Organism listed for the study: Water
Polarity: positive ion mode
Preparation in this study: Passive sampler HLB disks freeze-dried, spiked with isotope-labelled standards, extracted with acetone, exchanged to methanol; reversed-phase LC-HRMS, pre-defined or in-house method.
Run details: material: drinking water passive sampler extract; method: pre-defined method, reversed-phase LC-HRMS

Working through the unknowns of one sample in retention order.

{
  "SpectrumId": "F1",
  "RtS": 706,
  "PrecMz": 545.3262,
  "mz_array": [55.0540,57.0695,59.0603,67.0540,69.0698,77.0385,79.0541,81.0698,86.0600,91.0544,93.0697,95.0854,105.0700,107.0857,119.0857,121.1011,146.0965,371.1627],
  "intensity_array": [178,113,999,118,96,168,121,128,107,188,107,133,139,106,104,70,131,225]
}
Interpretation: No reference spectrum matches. Formula: undetermined. Fragments with one fitting formula: 121.1011 C9H13+, 119.0857 C9H11+, 107.0857 C8H11+, 105.0700 C8H9+, 95.0854 C7H11+, 93.0697 C7H9+, 91.0544 C7H7+, 86.0600 C4H8NO+, 81.0698 C6H9+, 79.0541 C6H7+, 77.0385 C6H5+, 69.0698 C5H9+, 67.0540 C5H7+, 59.0603 C2H7N2+, 57.0695 C4H9+, 55.0540 C4H7+.

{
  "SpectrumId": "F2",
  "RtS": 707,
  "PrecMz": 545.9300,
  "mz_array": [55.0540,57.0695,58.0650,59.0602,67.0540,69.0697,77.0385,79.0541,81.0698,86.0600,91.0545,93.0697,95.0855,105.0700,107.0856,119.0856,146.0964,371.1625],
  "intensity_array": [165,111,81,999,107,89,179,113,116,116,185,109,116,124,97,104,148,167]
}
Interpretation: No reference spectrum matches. Formula: undetermined. Fragments with one fitting formula: 119.0856 C9H11+, 107.0856 C8H11+, 105.0700 C8H9+, 95.0855 C7H11+, 93.0697 C7H9+, 91.0545 C7H7+, 86.0600 C4H8NO+, 81.0698 C6H9+, 79.0541 C6H7+, 77.0385 C6H5+, 69.0697 C5H9+, 67.0540 C5H7+, 59.0602 C2H7N2+, 58.0650 C3H8N+, 57.0695 C4H9+, 55.0540 C4H7+.

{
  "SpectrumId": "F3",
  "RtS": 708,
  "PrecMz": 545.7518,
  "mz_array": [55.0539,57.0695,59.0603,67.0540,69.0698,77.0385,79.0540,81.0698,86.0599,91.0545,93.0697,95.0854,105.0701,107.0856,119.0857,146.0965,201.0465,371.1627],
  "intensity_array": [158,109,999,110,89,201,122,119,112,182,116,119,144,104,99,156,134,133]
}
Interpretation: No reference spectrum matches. Formula: undetermined. Fragments with one fitting formula: 119.0857 C9H11+, 107.0856 C8H11+, 105.0701 C8H9+, 95.0854 C7H11+, 93.0697 C7H9+, 91.0545 C7H7+, 86.0599 C4H8NO+, 81.0698 C6H9+, 79.0540 C6H7+, 77.0385 C6H5+, 69.0698 C5H9+, 67.0540 C5H7+, 59.0603 C2H7N2+, 57.0695 C4H9+, 55.0539 C4H7+.

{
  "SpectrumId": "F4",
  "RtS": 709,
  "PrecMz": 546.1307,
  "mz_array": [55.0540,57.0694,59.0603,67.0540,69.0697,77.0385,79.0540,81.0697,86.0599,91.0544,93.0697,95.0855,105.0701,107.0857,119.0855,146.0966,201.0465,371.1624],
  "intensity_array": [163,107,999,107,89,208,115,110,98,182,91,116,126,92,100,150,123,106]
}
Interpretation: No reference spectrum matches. Formula: undetermined. Fragments with one fitting formula: 119.0855 C9H11+, 107.0857 C8H11+, 105.0701 C8H9+, 95.0855 C7H11+, 93.0697 C7H9+, 91.0544 C7H7+, 86.0599 C4H8NO+, 81.0697 C6H9+, 79.0540 C6H7+, 77.0385 C6H5+, 69.0697 C5H9+, 67.0540 C5H7+, 59.0603 C2H7N2+, 55.0540 C4H7+.

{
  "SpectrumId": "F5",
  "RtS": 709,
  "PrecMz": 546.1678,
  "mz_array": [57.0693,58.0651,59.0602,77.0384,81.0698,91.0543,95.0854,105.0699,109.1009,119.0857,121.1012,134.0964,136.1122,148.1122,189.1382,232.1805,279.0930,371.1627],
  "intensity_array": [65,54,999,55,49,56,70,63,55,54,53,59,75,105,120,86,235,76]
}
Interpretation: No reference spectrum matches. Formula: undetermined. Fragments with one fitting formula: 148.1122 C10H14N+, 136.1122 C9H14N+, 134.0964 C9H12N+, 121.1012 C9H13+, 119.0857 C9H11+, 109.1009 C8H13+, 105.0699 C8H9+, 95.0854 C7H11+, 91.0543 C7H7+, 77.0384 C6H5+, 59.0602 C2H7N2+, 58.0651 C3H8N+.

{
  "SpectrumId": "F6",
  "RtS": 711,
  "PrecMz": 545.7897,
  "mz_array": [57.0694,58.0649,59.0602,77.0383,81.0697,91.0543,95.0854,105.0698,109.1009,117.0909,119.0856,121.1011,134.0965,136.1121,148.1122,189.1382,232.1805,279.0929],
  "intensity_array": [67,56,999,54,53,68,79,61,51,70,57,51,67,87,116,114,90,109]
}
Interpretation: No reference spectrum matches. Formula: undetermined. Fragments with one fitting formula: 148.1122 C10H14N+, 136.1121 C9H14N+, 134.0965 C9H12N+, 121.1011 C9H13+, 119.0856 C9H11+, 117.0909 C6H13O2+, 109.1009 C8H13+, 105.0698 C8H9+, 95.0854 C7H11+, 91.0543 C7H7+, 81.0697 C6H9+, 77.0383 C6H5+, 59.0602 C2H7N2+, 58.0649 C3H8N+.

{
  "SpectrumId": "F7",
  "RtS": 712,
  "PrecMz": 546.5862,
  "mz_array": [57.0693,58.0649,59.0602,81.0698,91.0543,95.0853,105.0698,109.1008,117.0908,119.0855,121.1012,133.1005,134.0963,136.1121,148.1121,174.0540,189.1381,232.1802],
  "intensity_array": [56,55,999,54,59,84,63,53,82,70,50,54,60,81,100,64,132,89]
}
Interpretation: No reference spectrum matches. Formula: undetermined. Fragments with one fitting formula: 148.1121 C10H14N+, 136.1121 C9H14N+, 134.0963 C9H12N+, 119.0855 C9H11+, 117.0908 C6H13O2+, 105.0698 C8H9+, 95.0853 C7H11+, 91.0543 C7H7+, 81.0698 C6H9+, 59.0602 C2H7N2+, 58.0649 C3H8N+.

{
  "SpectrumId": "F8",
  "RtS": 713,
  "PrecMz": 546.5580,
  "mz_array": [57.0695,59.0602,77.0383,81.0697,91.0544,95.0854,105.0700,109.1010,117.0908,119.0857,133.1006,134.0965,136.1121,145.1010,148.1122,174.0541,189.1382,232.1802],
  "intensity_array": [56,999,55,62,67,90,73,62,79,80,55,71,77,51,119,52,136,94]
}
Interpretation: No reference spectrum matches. Formula: undetermined. Fragments with one fitting formula: 148.1122 C10H14N+, 145.1010 C11H13+, 136.1121 C9H14N+, 134.0965 C9H12N+, 119.0857 C9H11+, 117.0908 C6H13O2+, 109.1010 C8H13+, 105.0700 C8H9+, 95.0854 C7H11+, 91.0544 C7H7+, 81.0697 C6H9+, 77.0383 C6H5+, 59.0602 C2H7N2+, 57.0695 C4H9+.

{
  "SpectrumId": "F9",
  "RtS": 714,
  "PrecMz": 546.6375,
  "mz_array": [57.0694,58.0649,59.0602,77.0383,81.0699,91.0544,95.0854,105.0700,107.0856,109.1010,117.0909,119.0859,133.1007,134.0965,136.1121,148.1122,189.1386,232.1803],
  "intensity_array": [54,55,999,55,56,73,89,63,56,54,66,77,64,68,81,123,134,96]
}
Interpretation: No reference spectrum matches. Formula: undetermined. Fragments with one fitting formula: 148.1122 C10H14N+, 136.1121 C9H14N+, 134.0965 C9H12N+, 119.0859 C9H11+, 117.0909 C6H13O2+, 109.1010 C8H13+, 107.0856 C8H11+, 105.0700 C8H9+, 95.0854 C7H11+, 91.0544 C7H7+, 81.0699 C6H9+, 77.0383 C6H5+, 59.0602 C2H7N2+, 58.0649 C3H8N+.

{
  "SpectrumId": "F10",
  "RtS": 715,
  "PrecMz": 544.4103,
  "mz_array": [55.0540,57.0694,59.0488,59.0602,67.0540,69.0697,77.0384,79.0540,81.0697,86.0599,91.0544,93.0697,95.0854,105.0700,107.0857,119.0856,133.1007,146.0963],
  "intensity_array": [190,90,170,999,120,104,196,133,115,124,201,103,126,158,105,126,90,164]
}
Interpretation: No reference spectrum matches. Candidate ion formulas, none certain: C32H54N3O4+ (92% of fragment height). Assuming C32H54N3O4+: fragments: 133.1007 C10H13+, 119.0856 C9H11+, 107.0857 C8H11+, 105.0700 C8H9+, 95.0854 C7H11+, 93.0697 C7H9+, 91.0544 C7H7+, 86.0599 C4H8NO+, 81.0697 C6H9+, 79.0540 C6H7+, 77.0384 C6H5+, 69.0697 C5H9+, 67.0540 C5H7+, 59.0602 C2H7N2+, 59.0488 C3H7O+, 57.0694 C4H9+, 55.0540 C4H7+.

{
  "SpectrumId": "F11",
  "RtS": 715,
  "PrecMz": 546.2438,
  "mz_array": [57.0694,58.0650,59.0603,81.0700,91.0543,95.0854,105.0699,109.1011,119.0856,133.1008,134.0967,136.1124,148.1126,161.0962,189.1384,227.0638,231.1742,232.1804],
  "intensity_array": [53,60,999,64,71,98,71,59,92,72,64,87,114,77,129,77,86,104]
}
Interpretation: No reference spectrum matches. Candidate ion formulas, none certain: C27H36N3O9+ (96% of fragment height). Fragments with one fitting formula: 148.1126 C10H14N+, 136.1124 C9H14N+, 134.0967 C9H12N+, 119.0856 C9H11+, 109.1011 C8H13+, 105.0699 C8H9+, 95.0854 C7H11+, 91.0543 C7H7+, 81.0700 C6H9+, 59.0603 C2H7N2+, 58.0650 C3H8N+, 57.0694 C4H9+.

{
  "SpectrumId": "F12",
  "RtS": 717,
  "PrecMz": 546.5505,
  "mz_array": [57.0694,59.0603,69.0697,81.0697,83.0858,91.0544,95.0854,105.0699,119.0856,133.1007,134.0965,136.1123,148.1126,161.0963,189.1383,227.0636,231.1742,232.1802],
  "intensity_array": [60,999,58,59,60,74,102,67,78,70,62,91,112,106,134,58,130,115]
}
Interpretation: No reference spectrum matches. Formula: undetermined. Fragments with one fitting formula: 148.1126 C10H14N+, 136.1123 C9H14N+, 134.0965 C9H12N+, 119.0856 C9H11+, 105.0699 C8H9+, 95.0854 C7H11+, 91.0544 C7H7+, 83.0858 C6H11+, 81.0697 C6H9+, 69.0697 C5H9+, 59.0603 C2H7N2+.

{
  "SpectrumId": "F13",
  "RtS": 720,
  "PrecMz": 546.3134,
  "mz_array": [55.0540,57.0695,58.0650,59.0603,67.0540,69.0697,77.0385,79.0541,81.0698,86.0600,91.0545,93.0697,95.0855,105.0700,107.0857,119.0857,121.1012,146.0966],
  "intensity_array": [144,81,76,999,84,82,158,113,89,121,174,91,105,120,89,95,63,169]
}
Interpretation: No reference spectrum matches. Candidate ion formulas, none certain: C24H44N5O9+ (97% of fragment height). Fragments with one fitting formula: 121.1012 C9H13+, 119.0857 C9H11+, 107.0857 C8H11+, 105.0700 C8H9+, 95.0855 C7H11+, 93.0697 C7H9+, 91.0545 C7H7+, 86.0600 C4H8NO+, 81.0698 C6H9+, 79.0541 C6H7+, 77.0385 C6H5+, 69.0697 C5H9+, 67.0540 C5H7+, 59.0603 C2H7N2+, 58.0650 C3H8N+, 57.0695 C4H9+, 55.0540 C4H7+.

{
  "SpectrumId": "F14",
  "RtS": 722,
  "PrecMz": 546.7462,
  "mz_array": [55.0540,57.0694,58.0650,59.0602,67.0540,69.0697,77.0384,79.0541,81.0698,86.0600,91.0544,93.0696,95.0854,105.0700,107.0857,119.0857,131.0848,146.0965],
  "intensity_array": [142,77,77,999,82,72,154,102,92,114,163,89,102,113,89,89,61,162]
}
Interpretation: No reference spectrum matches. Formula: undetermined. Fragments with one fitting formula: 119.0857 C9H11+, 107.0857 C8H11+, 105.0700 C8H9+, 95.0854 C7H11+, 93.0696 C7H9+, 91.0544 C7H7+, 86.0600 C4H8NO+, 81.0698 C6H9+, 79.0541 C6H7+, 77.0384 C6H5+, 69.0697 C5H9+, 67.0540 C5H7+, 59.0602 C2H7N2+, 58.0650 C3H8N+, 55.0540 C4H7+.

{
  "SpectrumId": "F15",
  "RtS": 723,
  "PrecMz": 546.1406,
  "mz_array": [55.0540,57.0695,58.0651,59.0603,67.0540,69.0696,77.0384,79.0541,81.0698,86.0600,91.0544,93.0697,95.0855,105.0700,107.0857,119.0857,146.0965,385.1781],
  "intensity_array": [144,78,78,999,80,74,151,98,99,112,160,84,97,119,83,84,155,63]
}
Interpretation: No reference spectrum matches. Candidate ion formulas, none certain: C17H28N3O17+ (96% of fragment height). Fragments with one fitting formula: 119.0857 C9H11+, 107.0857 C8H11+, 105.0700 C8H9+, 95.0855 C7H11+, 93.0697 C7H9+, 91.0544 C7H7+, 86.0600 C4H8NO+, 81.0698 C6H9+, 79.0541 C6H7+, 77.0384 C6H5+, 69.0696 C5H9+, 67.0540 C5H7+, 59.0603 C2H7N2+, 58.0651 C3H8N+, 57.0695 C4H9+, 55.0540 C4H7+.
